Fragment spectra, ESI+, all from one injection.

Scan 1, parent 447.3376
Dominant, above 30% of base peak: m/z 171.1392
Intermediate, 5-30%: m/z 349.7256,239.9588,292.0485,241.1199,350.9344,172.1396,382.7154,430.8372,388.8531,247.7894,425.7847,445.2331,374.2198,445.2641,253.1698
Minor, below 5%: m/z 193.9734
[M+H]+ of C24H46O7; best candidate, uncertain: Tetraethylene glycol di(2-ethylhexanoate), CCCCC(CC)C(=O)OCCOCCOCCOCCOC(=O)C(CC)CCCC. Some main peaks are unassigned, so the spectrum may be mixed. RT = 7.0 min

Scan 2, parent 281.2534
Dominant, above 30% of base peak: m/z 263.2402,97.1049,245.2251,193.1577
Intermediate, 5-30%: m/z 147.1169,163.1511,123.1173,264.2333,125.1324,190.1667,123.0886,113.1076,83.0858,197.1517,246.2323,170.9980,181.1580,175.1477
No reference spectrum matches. Formula: undetermined. Mass differences fit H2O to 263.2402. RT = 7.1 min

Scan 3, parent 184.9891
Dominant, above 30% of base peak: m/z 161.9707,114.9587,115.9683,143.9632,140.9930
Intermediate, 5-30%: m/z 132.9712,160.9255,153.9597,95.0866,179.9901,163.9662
Likely inorganic or metal-containing ion. A better scan would help confirm this. RT = 7.1 min

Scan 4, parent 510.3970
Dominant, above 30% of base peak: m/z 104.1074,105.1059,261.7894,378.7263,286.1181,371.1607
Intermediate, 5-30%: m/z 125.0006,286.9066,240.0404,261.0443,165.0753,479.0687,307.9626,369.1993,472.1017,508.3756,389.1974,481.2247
Best ion formula, uncertain: C26H57NO6P+. RT = 7.1 min

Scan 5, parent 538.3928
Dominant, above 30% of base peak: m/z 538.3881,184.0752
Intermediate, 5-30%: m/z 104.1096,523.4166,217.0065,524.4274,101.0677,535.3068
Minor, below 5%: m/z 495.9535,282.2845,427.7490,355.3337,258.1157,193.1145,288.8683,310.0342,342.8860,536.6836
Ion C27H57NO7P+, likely [M+H]+ of C27H56NO7P; structure open. Likely class: Glycerophospholipids. RT = 7.1 min.
Peak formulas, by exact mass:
  m/z 355.3337 C26H43+
  m/z 538.3881 C27H57NO7P+ (precursor)

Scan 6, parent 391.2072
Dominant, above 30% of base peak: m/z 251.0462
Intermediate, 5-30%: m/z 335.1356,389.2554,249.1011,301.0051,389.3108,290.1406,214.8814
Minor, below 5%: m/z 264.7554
[M+H]+ of C22H31O4P, probably Isodecyl diphenyl phosphate, CC(C)CCCCCCCOP(=O)(Oc1ccccc1)Oc1ccccc1. RT = 7.2 min.
Possible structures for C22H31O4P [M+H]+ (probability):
  Isodecyl diphenyl phosphate, CC(C)CCCCCCCOP(=O)(Oc1ccccc1)Oc1ccccc1 (75%)
  other (25%)
Peak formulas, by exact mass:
  m/z 251.0462 C12H12O4P+ (*OP(=O)(Oc1ccccc1)Oc1ccccc1)

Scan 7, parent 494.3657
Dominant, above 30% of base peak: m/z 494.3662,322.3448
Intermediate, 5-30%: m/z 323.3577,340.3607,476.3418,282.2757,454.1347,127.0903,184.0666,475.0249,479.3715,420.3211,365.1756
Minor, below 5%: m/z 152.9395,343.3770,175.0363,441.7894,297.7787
Best ion formula, uncertain: C25H53NO6P+. RT = 7.3 min.
Peak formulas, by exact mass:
  m/z 175.0363 C3H12O6P+
  m/z 322.3448 C22H44N+
  m/z 340.3607 C22H46NO+
  m/z 420.3211 C22H47NO4P+ (loss of C3H6O2)
  m/z 494.3662 C25H53NO6P+ (precursor)

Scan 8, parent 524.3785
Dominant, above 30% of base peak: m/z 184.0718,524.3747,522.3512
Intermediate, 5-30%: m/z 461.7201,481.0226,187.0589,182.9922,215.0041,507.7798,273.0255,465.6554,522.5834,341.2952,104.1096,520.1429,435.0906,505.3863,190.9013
Best ion formula, uncertain: C26H55NO7P+. RT = 7.3 min

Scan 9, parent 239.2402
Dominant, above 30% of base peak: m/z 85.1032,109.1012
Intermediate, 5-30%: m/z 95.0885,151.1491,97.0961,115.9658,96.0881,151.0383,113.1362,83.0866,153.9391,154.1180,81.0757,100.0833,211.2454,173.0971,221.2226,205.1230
The ion is C16H31O+. A better scan would help confirm this. RT = 7.4 min

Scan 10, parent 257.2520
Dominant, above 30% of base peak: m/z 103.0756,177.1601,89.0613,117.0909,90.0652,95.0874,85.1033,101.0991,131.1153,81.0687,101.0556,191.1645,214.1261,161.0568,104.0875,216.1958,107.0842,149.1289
Best ion formula, uncertain: C16H33O2+. A better scan would help confirm this. RT = 7.4 min

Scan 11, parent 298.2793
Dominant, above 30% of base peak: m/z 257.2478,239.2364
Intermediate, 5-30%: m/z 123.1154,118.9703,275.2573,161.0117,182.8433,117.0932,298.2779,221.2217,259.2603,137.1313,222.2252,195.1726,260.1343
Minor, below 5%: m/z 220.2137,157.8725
Best ion formula, uncertain: C18H36NO2+. A better scan would help confirm this. RT = 7.4 min.
Peak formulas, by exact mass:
  m/z 117.0932 C6H13O2+
  m/z 137.1313 C10H17+
  m/z 239.2364 C16H31O+ (loss of C2H5NO)
  m/z 257.2478 C16H33O2+ (loss of C2H3N)
  m/z 298.2779 C18H36NO2+ (precursor)

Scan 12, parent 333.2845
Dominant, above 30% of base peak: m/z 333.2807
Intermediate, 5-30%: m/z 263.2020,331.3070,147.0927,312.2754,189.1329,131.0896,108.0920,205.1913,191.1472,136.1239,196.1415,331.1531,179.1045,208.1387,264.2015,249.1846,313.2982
Best ion formula, uncertain: C22H37O2+. A better scan would help confirm this. RT = 7.4 min

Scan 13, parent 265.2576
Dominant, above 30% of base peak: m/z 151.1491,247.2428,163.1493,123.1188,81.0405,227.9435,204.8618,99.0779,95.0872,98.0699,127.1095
Best ion formula, uncertain: C18H33O+. This ion alone may not settle the call. RT = 7.5 min.
Peak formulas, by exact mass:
  m/z 95.0872 C7H11+
  m/z 123.1188 C9H15+
  m/z 151.1491 C11H19+
  m/z 163.1493 C12H19+
  m/z 247.2428 C18H31+ (loss of H2O)

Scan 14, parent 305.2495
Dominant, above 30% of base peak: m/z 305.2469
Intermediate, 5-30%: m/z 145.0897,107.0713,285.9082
The ion is C18H34NaO2+. This ion alone may not settle the call. RT = 7.5 min

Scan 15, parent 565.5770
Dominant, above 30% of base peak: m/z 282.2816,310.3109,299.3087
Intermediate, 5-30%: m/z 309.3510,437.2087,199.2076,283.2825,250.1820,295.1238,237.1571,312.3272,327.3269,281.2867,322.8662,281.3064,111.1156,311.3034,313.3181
[M+H]+ of C36H72N2O2; a weak lead is N-[2-(hexadecanoylamino)ethyl]octadecanamide, CCCCCCCCCCCCCCCCCC(=O)NCCNC(=O)CCCCCCCCCCCCCCC or something close to it. A better scan would help confirm this. RT = 7.6 min.
Possible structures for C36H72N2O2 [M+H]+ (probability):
  N-[2-(hexadecanoylamino)ethyl]octadecanamide, CCCCCCCCCCCCCCCCCC(=O)NCCNC(=O)CCCCCCCCCCCCCCC (66%)
  other (34%)
Peak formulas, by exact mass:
  m/z 111.1156 C8H15+
  m/z 199.2076 C13H27O+
  m/z 281.2867 C19H37O+
  m/z 282.2816 C18H36NO+
  m/z 299.3087 C18H39N2O+
  m/z 309.3510 C22H45+
  m/z 310.3109 C20H40NO+
  m/z 312.3272 C20H42NO+
  m/z 327.3269 C21H43O2+

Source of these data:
Source: Homo sapiens
Mass spectrometer: maXis
Preparation in this study: Extraction followed a lab SOP for saliva extraction; LC-MS/MS on a maXis instrument.
Study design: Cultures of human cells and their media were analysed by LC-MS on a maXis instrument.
Sample metadata: material: cell culture; method: maXis
Title: Human cell cultures
MassIVE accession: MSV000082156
